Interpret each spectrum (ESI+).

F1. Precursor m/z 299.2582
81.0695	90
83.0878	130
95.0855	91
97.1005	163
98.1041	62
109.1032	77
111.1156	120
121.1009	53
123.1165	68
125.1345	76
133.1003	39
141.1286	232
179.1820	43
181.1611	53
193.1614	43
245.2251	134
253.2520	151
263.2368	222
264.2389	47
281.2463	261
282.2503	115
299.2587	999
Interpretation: Ion C18H35O3+, likely [M+H]+ of C18H34O3; structure open. Elutes at 6.7 min.

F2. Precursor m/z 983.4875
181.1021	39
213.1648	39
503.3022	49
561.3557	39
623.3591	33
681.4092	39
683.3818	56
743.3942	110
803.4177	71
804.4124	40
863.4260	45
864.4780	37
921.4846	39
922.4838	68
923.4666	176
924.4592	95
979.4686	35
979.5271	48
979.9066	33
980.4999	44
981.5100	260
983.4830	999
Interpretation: Ion formula probably C47H76NaO20+. A better scan would help confirm this. Estimated probability 0.87. Elutes at 6.7 min.
Fragment ions: 983.4830 = C47H76NaO20+ precursor; 923.4666 = C47H71O18+ loss of H5NaO2; 922.4838 = C46H75NaO17+•; 921.4846 = C46H74NaO17+ loss of CH2O3; 864.4780 = C44H73NaO15+•; 803.4177 = C41H64NaO14+ loss of C6H12O6; 743.3942 = C39H60NaO12+; 561.3557 = C34H50NaO5+

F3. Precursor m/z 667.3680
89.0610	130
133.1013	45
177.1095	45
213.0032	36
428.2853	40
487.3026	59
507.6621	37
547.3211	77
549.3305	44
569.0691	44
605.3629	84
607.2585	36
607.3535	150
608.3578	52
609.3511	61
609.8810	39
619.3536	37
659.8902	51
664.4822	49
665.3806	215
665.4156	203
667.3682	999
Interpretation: Mass differences fit C6H12O6 to 487.3026. Low-mass fragments fit 133.1013 C10H13+. Elutes at 6.7 min.

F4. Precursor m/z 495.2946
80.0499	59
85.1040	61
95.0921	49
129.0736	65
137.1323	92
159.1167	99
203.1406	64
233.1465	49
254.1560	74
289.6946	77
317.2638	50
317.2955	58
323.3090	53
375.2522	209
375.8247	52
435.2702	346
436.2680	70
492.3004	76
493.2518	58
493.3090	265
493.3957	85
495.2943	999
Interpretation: Ion formula probably C25H44NaO8+. A better scan would help confirm this. Elutes at 6.7 min.

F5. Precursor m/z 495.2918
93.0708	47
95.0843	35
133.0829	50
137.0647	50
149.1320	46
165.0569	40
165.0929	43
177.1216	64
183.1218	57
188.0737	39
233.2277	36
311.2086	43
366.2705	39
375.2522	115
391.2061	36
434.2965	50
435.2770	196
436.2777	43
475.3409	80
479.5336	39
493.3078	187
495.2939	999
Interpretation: Ion formula probably C25H44NaO8+. A better scan would help confirm this. Elutes at 6.7 min.

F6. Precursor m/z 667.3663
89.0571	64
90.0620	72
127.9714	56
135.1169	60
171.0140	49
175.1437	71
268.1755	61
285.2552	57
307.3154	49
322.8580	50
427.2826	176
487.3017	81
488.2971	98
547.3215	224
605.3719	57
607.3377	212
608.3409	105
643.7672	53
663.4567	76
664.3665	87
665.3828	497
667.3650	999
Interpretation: Mass differences fit C6H12O6 to 487.3017. Low-mass fragments fit 135.1169 C10H15+. Elutes at 6.7 min.

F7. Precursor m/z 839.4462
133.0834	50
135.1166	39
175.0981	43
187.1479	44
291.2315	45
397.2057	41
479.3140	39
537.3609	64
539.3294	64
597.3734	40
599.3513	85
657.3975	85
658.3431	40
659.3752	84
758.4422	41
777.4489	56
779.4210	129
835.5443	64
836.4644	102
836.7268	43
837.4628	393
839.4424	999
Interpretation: Mass differences fit C2H4O2 to 779.4210. Low-mass fragments fit 135.1166 C10H15+. Elutes at 6.8 min.

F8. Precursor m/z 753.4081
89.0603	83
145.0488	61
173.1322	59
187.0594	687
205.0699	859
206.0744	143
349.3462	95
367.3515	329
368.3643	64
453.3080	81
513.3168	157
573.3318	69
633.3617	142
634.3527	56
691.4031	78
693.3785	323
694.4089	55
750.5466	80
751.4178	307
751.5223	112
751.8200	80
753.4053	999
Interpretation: Low-mass fragments fit 173.1322 C13H17+, 89.0603 C4H9O2+. Elutes at 6.8 min.

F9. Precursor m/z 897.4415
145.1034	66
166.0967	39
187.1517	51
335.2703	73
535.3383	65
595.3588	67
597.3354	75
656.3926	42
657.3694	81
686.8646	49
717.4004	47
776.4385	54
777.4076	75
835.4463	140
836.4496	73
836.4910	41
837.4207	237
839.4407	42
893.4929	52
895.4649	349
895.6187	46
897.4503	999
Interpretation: Mass differences fit C2H4O2 to 837.4207. Low-mass fragments fit 166.0967 C8H12N3O+. Elutes at 6.8 min.

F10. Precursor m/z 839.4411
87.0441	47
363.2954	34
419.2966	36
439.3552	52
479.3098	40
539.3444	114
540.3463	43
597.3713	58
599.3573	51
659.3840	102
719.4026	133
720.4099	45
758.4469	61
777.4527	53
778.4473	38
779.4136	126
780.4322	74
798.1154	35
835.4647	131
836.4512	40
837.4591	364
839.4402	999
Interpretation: Ion formula probably C41H68NaO16+. A better scan would help confirm this. Estimated probability 0.80. Elutes at 6.8 min.
Fragment ions: 839.4402 = C41H68NaO16+ precursor; 780.4322 = C41H64O14+•; 779.4136 = C39H64NaO14+ loss of C2H4O2; 778.4473 = C40H67NaO13+•; 758.4469 = C39H66O14+•; 720.4099 = C39H60O12+•; 719.4026 = C39H59O12+ loss of C2H9NaO4; 659.3840 = C30H59O15+ loss of C11H9NaO; 599.3573 = C33H52NaO8+; 597.3713 = C34H54NaO7+; 539.3444 = C26H51O11+; 479.3098 = C29H44NaO4+; 87.0441 = C4H7O2+

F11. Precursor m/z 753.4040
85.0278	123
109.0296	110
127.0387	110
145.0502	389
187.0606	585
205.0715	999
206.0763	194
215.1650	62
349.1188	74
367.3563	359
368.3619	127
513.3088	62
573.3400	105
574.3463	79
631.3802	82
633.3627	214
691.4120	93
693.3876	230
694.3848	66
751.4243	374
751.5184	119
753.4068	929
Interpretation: Mass differences fit C6H12O6 to 573.3400. Low-mass fragments fit 85.0278 C4H5O2+. Elutes at 6.8 min.

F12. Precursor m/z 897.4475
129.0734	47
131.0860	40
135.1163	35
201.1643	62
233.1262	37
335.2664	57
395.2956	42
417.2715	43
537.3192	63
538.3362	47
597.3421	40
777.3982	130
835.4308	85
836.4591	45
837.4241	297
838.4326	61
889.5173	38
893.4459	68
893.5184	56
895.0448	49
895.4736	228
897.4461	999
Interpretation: Mass differences fit C2H4O2 to 837.4241. Low-mass fragments fit 135.1163 C10H15+, 131.0860 C10H11+. Elutes at 6.8 min.

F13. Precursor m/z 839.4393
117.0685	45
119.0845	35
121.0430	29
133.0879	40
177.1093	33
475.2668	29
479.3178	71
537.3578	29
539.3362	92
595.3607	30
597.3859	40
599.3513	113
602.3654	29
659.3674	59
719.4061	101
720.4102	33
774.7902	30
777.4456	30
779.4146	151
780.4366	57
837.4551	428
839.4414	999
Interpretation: Ion formula probably C41H68NaO16+. A better scan would help confirm this. Elutes at 6.8 min.

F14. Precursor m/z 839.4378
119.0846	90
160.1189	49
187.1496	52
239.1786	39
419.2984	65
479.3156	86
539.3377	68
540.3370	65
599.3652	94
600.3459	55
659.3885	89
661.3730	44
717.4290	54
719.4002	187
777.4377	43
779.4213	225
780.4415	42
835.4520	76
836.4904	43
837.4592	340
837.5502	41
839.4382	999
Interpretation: Ion formula probably C41H68NaO16+. A better scan would help confirm this. Estimated probability 0.80. Elutes at 6.8 min.
Fragment ions: 839.4382 = C41H68NaO16+ precursor; 777.4377 = C40H66NaO13+ loss of CH2O3; 717.4290 = C33H65O16+ loss of C8H3Na; 599.3652 = C28H55O13+; 419.2984 = C22H43O7+; 239.1786 = C18H23+; 119.0846 = C9H11+

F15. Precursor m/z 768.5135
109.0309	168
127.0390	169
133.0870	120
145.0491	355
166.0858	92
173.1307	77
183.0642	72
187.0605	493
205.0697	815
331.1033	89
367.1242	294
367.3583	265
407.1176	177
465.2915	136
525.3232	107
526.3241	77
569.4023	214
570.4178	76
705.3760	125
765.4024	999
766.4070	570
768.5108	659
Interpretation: Low-mass fragments fit 127.0390 C6H7O3+. Elutes at 6.8 min.

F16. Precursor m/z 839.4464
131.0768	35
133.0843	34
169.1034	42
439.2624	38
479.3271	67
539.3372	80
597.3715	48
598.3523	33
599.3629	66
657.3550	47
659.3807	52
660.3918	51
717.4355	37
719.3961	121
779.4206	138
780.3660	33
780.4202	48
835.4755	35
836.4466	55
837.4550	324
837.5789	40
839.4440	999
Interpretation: Mass differences fit C2H4O2 to 779.4206, C6H12O6 to 659.3807. Elutes at 6.8 min.

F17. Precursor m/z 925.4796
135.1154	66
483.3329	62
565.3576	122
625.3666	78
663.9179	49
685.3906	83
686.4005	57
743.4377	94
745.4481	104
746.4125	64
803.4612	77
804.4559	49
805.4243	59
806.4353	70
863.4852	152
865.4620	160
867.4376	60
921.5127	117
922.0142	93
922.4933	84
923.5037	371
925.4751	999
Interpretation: Ion formula probably C45H74NaO18+. A better scan would help confirm this. Elutes at 6.8 min.

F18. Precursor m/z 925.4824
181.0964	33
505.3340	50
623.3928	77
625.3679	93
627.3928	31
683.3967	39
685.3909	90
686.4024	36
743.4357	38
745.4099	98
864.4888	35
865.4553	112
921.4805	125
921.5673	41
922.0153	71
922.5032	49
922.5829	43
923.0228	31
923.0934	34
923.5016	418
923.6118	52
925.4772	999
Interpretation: Ion formula probably C45H74NaO18+. A better scan would help confirm this. Elutes at 6.8 min.

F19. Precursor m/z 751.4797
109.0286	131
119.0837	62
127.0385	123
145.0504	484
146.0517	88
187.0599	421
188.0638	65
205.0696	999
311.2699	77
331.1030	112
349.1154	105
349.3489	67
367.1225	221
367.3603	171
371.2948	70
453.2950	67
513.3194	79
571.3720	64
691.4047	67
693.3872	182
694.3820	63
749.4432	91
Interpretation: Low-mass fragments fit 109.0286 C6H5O2+. Elutes at 6.8 min.

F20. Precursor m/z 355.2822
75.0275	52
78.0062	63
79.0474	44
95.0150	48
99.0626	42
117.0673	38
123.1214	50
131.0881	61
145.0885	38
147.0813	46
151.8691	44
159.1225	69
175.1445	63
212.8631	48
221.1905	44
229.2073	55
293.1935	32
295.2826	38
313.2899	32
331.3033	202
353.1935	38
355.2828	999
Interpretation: Ion formula probably C21H39O4+. A better scan would help confirm this. Elutes at 6.8 min.

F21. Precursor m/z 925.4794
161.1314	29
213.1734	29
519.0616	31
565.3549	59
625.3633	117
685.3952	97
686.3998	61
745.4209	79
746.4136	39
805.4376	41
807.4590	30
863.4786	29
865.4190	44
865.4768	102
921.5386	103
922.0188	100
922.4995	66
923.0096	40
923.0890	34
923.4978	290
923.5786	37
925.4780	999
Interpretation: Ion formula probably C45H74NaO18+. A better scan would help confirm this. Elutes at 6.9 min.

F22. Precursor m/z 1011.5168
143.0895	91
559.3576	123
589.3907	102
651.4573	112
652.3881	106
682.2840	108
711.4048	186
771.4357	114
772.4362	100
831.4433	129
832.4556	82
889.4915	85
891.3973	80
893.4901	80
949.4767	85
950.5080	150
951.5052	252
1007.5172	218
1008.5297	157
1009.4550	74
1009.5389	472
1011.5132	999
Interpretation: Ion formula probably C49H80NaO20+. A better scan would help confirm this. Elutes at 6.9 min.

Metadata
Source: Homo sapiens
Acquired on: maXis impact HD
This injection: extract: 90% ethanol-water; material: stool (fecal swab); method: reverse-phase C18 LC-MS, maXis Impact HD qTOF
Study: American Gut Phase 1 - Metabolomics
